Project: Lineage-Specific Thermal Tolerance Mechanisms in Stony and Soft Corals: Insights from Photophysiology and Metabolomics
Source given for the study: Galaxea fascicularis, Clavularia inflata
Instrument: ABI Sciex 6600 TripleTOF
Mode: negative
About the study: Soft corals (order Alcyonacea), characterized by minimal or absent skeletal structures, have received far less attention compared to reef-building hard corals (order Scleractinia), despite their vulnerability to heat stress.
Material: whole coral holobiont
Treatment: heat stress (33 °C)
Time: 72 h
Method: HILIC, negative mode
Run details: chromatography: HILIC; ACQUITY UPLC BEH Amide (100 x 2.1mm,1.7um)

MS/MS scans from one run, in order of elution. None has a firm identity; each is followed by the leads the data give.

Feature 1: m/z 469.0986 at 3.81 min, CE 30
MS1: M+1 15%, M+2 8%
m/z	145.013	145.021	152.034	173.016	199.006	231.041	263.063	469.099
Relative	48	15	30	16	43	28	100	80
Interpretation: Candidate ion formulas, none certain: C19H22N2O10P-, score 0.19.

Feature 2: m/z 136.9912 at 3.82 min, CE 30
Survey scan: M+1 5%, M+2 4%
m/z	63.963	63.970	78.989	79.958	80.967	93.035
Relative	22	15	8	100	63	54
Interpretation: Ion C3H5O4S-, likely [M-H]- of C3H6O4S; structure open. Some main peaks are unassigned, so the spectrum may be mixed.

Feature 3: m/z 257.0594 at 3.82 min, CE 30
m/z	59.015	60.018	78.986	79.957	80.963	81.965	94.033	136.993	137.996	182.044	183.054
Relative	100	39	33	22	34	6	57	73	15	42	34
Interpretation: Candidate ion formulas, none certain: C10H13N2O4S-, score 0.84. If right, neutral C10H14N2O4S, [M-H]-. Assuming C10H13N2O4S-: assigned ions: 182.044 C8H8NO4-, 136.993 C3H5O4S-, 94.033 C2H8NOS-, 78.986 CH3O2S-, 59.015 C2H3O2-. The spectrum may be mixed.

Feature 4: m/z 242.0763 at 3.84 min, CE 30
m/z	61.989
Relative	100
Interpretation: Ion formula probably C9H12N3O5-. This scan alone may not settle the call. (p = 0.70)

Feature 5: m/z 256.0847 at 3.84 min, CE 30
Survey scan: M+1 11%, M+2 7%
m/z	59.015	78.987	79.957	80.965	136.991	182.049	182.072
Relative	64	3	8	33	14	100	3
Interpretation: Candidate ion formulas, none certain: C8H18NO6S-, score 0.59. If right, neutral C8H19NO6S, [M-H]-. Assuming C8H18NO6S-: fragment formulas: 182.049 C5H12NO4S-, 136.991 C3H5O4S-, 80.965 HO3S-, 59.015 C2H3O2-.

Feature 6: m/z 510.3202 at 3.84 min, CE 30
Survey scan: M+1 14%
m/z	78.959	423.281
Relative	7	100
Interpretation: Ion formula C24H49NO8P-; adduct and structure open.

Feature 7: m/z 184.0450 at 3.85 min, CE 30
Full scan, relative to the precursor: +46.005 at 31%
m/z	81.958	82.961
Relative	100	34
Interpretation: Ion formula probably C5H12NO4S-. The selected precursor is its M+2 isotope peak.

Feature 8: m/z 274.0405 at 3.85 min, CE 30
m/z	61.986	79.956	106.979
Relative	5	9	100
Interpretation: Candidate ion formulas, none certain: C10H12NO6S-, score 0.23.

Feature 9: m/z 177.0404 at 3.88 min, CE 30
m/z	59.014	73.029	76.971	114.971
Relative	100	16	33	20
ann	C2H3O2- loss of C4H6O4	C3H5O2- loss of C3H4O4	-	-
Interpretation: Ion formula probably C6H9O6-. (p = 0.83) The spectrum may be mixed.

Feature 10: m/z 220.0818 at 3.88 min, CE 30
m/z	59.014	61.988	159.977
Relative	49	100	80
ann	C2H3O2- loss of C6H11NO4	-	-
Interpretation: Ion formula probably C8H14NO6-. (p = 0.71) The spectrum may be mixed.

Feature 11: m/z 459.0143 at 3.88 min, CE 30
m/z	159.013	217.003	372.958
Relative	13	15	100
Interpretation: Likely inorganic or metal-containing ion. (p = 0.80)

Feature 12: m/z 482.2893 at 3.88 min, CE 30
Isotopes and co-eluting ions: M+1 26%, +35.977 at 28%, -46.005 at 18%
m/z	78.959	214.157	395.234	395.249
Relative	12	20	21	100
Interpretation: Ion formula probably C22H45NO8P-. This scan alone may not settle the call.

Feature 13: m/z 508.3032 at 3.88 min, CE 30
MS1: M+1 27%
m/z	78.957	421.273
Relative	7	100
ann	O3P-	C21H42O6P- loss of C3H5NO2
Interpretation: Likely the lipid LPS O-18:1 (C24H48NO8P, [M-H]-). (p = 0.75)

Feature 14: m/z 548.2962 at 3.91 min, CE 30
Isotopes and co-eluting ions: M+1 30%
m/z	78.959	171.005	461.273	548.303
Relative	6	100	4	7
ann	O3P-	C3H8O6P-	-	C26H47NO9P- (precursor)
Interpretation: A weak lead: LPS 20:2, C26H48NO9P, [M-H]-. (p = 0.67)

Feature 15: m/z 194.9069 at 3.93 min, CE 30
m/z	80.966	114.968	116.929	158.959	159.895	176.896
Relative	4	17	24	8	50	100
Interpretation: Likely inorganic or metal-containing ion. (p = 0.80)

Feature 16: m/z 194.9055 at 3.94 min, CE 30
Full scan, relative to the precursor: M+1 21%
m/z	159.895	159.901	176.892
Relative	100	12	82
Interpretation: Likely inorganic or metal-containing ion. (p = 0.80)

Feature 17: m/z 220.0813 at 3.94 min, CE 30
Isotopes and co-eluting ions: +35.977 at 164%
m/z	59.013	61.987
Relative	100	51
ann	C2H3O2- loss of C6H11NO4	-
Interpretation: Ion formula probably C8H14NO6-. (p = 0.80)

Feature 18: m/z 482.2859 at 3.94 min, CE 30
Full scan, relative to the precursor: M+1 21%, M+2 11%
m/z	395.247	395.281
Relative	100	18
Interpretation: Ion formula probably C22H45NO8P-. This scan alone may not settle the call.

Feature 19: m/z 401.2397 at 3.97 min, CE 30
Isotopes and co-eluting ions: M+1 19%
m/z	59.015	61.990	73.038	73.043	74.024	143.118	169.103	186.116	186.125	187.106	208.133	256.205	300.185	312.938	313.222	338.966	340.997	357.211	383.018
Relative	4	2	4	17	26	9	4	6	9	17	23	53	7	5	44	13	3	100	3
ann	C2H3O2-	-	-	-	C2H4NO2-	C7H15N2O-	-	-	C8H16N3O2-	C8H15N2O3-	C12H18NO2- loss of C6H15N3O4	C13H26N3O2- loss of C5H7NO4	-	-	C15H29N4O3- loss of C3H4O3	-	-	C16H29N4O5- loss of C2H4O	-
Interpretation: Ion C18H33N4O6-, likely [M-H]- of C18H34N4O6; structure open. This scan alone may not settle the call. (p = 0.93)
